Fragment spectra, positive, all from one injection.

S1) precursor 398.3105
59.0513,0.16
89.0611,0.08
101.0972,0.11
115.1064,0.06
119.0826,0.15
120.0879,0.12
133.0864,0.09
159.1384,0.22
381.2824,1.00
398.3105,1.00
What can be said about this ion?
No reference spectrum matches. Formula: undetermined. Fragments with one fitting formula: 101.0972 C6H13O+, 89.0611 C4H9O2+. RT 0.6 min.

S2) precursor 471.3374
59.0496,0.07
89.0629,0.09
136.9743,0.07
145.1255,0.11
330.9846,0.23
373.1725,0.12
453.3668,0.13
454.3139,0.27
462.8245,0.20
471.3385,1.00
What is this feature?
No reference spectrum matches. Formula: undetermined. Losses from the precursor: NH3 to 454.3139. Fragments with one fitting formula: 59.0496 C3H7O+. RT 0.5 min.

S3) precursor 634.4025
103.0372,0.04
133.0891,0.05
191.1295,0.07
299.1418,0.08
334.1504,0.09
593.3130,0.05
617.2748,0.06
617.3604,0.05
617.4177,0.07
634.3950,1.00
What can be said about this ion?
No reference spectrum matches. Formula: undetermined. RT 0.4 min.

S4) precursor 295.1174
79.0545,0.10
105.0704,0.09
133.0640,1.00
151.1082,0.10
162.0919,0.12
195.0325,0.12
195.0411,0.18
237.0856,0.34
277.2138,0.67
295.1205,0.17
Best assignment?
Composition C15H19O6+; not identified further. This scan alone may not settle the call. RT 0.6 min.

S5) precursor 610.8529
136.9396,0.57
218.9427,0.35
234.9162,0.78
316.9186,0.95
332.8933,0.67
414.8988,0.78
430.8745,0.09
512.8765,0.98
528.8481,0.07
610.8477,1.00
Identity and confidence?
Likely inorganic or metal-containing ion. RT 0.4 min.

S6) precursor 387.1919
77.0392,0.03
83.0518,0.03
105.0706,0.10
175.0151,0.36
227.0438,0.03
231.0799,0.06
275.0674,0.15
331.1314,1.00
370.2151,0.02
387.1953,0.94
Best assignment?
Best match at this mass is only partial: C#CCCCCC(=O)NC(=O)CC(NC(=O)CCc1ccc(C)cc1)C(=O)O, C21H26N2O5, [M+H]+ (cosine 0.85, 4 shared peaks). Tentative formulas, best first: C24H28NaO3+ (80% of fragment height). Losses from the precursor: C4H8 to 331.1314. Fragments with one fitting formula: 105.0706 C8H9+. RT 0.7 min.

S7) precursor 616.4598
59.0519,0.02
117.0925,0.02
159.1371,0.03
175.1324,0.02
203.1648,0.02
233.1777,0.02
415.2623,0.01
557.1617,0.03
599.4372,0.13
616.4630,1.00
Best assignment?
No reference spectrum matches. Formula: undetermined. Losses from the precursor: NH3 to 599.4372. RT 0.7 min.

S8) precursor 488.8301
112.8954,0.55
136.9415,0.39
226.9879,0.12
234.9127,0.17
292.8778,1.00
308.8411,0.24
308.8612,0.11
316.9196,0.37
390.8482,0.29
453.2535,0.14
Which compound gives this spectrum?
Likely inorganic or metal-containing ion. RT 0.4 min.

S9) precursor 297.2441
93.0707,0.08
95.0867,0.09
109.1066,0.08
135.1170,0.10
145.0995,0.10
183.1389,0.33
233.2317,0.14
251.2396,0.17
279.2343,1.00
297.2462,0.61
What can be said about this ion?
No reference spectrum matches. Formula: undetermined. Losses from the precursor: H2O to 279.2343, CH2O2 to 251.2396. Fragments with one fitting formula: 135.1170 C10H15+, 95.0867 C7H11+, 93.0707 C7H9+. RT 0.9 min.

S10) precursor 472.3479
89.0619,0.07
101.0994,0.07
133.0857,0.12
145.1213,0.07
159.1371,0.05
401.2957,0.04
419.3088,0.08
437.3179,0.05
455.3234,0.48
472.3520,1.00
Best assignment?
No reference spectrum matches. Formula: undetermined. Losses from the precursor: NH3 to 455.3234. RT 0.6 min.

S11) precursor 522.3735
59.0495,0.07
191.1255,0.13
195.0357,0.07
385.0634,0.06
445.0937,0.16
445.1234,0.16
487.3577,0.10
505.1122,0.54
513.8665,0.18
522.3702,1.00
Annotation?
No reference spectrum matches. Formula: undetermined. Fragments with one fitting formula: 59.0495 C3H7O+. RT 0.6 min.

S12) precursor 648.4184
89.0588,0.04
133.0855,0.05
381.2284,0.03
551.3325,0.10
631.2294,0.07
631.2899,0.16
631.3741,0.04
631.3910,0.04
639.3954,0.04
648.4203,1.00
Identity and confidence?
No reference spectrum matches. Formula: undetermined. Fragments with one fitting formula: 89.0588 C4H9O2+. RT 0.4 min.

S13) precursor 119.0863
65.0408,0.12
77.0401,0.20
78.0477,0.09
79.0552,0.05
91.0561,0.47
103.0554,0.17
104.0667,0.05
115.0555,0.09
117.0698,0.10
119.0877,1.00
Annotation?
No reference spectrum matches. Formula: undetermined. Losses from the precursor: C2H4 to 91.0561, C3H6 to 77.0401. Fragments with one fitting formula: 117.0698 C9H9+, 103.0554 C8H7+, 79.0552 C6H7+. RT 0.6 min.

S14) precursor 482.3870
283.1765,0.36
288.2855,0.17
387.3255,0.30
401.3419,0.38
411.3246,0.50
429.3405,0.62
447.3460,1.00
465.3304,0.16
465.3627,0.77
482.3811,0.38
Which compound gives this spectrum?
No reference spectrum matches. Formula: undetermined. Losses from the precursor: NH3 to 465.3627. RT 0.8 min.

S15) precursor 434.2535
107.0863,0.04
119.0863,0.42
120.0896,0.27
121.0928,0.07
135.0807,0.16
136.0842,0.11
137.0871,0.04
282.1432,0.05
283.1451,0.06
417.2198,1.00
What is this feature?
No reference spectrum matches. Formula: undetermined. Fragments with one fitting formula: 119.0863 C9H11+. RT 0.7 min.

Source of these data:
Organism: Homo sapiens
Sample: clinical group: stopped therapy within 6 months due to arthralgia; method: positive mode; time: baseline; material: serum; treatment: before aromatase inhibitor therapy
Study: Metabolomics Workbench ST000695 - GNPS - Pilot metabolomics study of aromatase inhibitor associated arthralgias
